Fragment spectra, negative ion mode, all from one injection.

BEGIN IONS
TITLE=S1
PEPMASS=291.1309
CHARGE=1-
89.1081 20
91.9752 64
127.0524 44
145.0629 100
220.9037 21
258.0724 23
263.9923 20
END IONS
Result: Best ion formula, uncertain: C10H19N4O6-. Confidence 0.81. Retention time: 12.0 min. Energy setting: 53.
Fragment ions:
89.1081 C4H13N2-
127.0524 C5H7N2O2-
145.0629 C5H9N2O3-

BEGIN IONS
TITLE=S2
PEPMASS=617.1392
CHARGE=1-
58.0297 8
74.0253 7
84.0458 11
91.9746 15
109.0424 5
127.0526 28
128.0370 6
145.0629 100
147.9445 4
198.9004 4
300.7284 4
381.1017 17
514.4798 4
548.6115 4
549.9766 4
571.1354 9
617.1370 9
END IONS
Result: Unassigned. Retention time: 12.0 min. Energy setting: 53.

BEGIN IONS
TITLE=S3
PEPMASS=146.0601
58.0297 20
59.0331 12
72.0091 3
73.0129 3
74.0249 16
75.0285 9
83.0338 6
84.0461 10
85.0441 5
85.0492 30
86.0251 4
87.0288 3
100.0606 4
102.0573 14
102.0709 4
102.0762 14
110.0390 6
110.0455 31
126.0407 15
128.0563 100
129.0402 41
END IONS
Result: No confident match or formula. The spectrum may be mixed. Retention time: 12.1 min. Energy setting: 53.

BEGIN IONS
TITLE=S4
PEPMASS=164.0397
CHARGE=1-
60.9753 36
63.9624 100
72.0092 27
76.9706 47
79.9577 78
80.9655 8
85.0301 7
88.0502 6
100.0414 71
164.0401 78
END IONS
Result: Likely Methionine sulfoxide, C[S+]([O-])CCC(N)C(=O)O or a close isomer (C5H11NO3S, [M-H]-). Confidence 0.73. Retention time: 12.1 min. Energy setting: 53.
Ranked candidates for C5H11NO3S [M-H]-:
Methionine sulfoxide, C[S+]([O-])CCC(N)C(=O)O: 0.40
[(2R)-2-amino-2-carboxyethyl]-ethyl-oxidosulfanium, CC[S+]([O-])CC(N)C(=O)O: 0.07
not listed: 0.53
Fragment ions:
60.9753 CHOS-
72.0092 C2H2NO2- loss of C3H8OS
76.9706 CHO2S- loss of C4H9NO
80.9655 HO3S- loss of C5H9N
85.0301 C4H5O2- loss of CH5NOS
100.0414 C4H6NO2- loss of CH4OS
164.0401 C5H10NO3S- precursor

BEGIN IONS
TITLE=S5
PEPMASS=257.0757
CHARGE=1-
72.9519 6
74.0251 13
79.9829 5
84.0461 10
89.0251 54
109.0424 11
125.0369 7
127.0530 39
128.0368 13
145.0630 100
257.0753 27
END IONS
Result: Not annotated. Retention time: 12.1 min. Energy setting: 53.

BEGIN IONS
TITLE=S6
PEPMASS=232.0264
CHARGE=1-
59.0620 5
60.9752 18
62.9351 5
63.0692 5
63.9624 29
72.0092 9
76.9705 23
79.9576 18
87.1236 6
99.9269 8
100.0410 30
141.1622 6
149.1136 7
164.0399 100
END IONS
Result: [M-H+HCOONa]- of C5H11NO3S; a weak lead is Methionine sulfoxide, C[S+]([O-])CCC(N)C(=O)O or something close to it. Another ion of the same compound would help confirm this. Confidence 0.64. Retention time: 12.1 min. Energy setting: 53.
Fragment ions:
60.9752 CHOS-
72.0092 C2H2NO2-
76.9705 CHO2S-
100.0410 C4H6NO2-
164.0399 C5H10NO3S- loss of CHNaO2

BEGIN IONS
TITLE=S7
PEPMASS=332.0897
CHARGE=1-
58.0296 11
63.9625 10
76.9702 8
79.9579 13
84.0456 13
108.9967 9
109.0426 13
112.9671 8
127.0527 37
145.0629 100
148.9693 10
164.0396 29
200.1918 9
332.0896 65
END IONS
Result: No annotation. Retention time: 12.1 min. Energy setting: 53.

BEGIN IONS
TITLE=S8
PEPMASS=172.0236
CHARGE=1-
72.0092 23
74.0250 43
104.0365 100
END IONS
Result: Not annotated. Retention time: 12.1 min. Energy setting: 53.

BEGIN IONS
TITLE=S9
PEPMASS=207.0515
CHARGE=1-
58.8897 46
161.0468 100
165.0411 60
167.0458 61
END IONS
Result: Best ion formula, uncertain: C8H15O2S2-. Confidence 0.51. Retention time: 12.1 min. Energy setting: 53.
Fragment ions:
161.0468 C7H13S2- loss of CH2O2
165.0411 C6H13OS2- loss of C2H2O

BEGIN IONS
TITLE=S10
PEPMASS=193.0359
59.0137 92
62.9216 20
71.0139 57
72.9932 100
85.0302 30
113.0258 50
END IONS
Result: [M-H]- of C6H10O7; a weak lead is 2,3,4,5-tetrahydroxy-6-oxohexanoic acid, O=CC(O)C(O)C(O)C(O)C(=O)O or something close to it. Likely class: Organooxygen compounds. Confidence 0.65. Retention time: 12.1 min. Energy setting: 53.
Ranked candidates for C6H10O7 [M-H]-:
2,3,4,5-tetrahydroxy-6-oxohexanoic acid, O=CC(O)C(O)C(O)C(O)C(=O)O: 0.50
Glucuronic acid, O=C(O)C1OC(O)C(O)C(O)C1O: 0.14
not listed: 0.36
Fragment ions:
59.0137 C2H3O2-
71.0139 C3H3O2-
72.9932 C2HO3-
85.0302 C4H5O2-
113.0258 C5H5O3- loss of CH4O4

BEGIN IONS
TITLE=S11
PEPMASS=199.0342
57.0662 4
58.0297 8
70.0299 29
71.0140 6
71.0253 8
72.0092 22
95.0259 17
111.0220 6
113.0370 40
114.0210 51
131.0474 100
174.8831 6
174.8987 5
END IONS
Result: No annotation. Retention time: 12.1 min. Energy setting: 53.

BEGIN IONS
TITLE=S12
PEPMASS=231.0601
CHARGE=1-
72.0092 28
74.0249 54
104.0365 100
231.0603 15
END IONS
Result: Unassigned. Retention time: 12.2 min. Energy setting: 53.

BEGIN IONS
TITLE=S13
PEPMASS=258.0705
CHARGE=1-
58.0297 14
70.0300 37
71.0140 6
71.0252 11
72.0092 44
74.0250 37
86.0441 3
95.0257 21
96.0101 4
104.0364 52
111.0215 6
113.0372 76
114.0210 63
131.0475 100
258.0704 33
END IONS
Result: Unassigned. Retention time: 12.2 min. Energy setting: 53.

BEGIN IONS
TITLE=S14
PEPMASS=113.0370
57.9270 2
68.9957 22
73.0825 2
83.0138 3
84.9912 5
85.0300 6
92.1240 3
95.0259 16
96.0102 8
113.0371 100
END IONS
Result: Mass differences fit NH3 to 96.0102, H2O to 95.0259. The spectrum may be mixed. Retention time: 12.2 min. Energy setting: 53.

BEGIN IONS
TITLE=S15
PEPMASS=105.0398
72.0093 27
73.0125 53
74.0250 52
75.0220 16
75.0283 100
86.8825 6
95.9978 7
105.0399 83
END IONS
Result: No annotation. Retention time: 12.2 min. Energy setting: 53.

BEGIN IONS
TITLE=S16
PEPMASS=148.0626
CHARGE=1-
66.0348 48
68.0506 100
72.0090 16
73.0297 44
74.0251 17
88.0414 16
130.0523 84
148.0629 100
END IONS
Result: Mass differences fit H2O to 130.0523, C2H4O2 to 88.0414. Retention time: 12.2 min. Energy setting: 53.

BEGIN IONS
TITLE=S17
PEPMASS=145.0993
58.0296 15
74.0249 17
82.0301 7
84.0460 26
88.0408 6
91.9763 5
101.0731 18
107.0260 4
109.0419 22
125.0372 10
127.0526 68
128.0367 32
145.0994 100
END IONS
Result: Unassigned. The spectrum may be mixed. Retention time: 12.2 min. Energy setting: 53.

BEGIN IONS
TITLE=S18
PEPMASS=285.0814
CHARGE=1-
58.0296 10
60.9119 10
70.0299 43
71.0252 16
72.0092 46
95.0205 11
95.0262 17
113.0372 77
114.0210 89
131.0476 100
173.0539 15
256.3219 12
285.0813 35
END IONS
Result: No annotation. Retention time: 12.2 min. Energy setting: 53.

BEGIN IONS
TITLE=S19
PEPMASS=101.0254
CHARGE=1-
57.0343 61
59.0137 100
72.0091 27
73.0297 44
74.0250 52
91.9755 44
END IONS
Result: Best ion formula, uncertain: C4H5O3-. Confidence 0.72. Retention time: 12.2 min. Energy setting: 53.
Fragment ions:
57.0343 C3H5O- loss of CO2
59.0137 C2H3O2- loss of C2H2O
73.0297 C3H5O2- loss of CO

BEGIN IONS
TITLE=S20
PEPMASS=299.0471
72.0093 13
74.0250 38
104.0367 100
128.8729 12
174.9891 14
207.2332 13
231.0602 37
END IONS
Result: Not annotated. Retention time: 12.2 min. Energy setting: 53.

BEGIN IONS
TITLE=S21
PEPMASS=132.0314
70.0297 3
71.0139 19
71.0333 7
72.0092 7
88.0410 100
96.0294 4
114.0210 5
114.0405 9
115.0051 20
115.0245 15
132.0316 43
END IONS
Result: Mass differences fit NH3 to 115.0051, CO2 to 88.0410. Retention time: 12.3 min. Energy setting: 53.

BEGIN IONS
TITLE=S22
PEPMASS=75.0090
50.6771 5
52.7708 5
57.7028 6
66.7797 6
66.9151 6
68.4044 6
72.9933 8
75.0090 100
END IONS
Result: Ion C2H3O3-, likely [M-H]- of C2H4O3; structure open. Retention time: 12.3 min. Energy setting: 53.

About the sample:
Species: Rattus norvegicus
Mass spectrometer: Thermo Q Exactive Orbitrap
Preparation in this study: Serum (100 µL) extracted with cold methanol/acetone/acetonitrile (1:1:1), dried, reconstituted in methanol/acetonitrile; ZIC-HILIC LC-HRMS on Q Exactive Orbitrap, data-dependent MS2, Compound Discoverer.
Study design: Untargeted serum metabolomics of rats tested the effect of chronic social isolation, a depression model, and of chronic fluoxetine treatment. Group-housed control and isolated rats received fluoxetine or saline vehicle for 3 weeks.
Time: 3 weeks treatment
Treatment: fluoxetine
Health: control (group housed)
Dose: 15 mg/kg/day
Material: serum
Project: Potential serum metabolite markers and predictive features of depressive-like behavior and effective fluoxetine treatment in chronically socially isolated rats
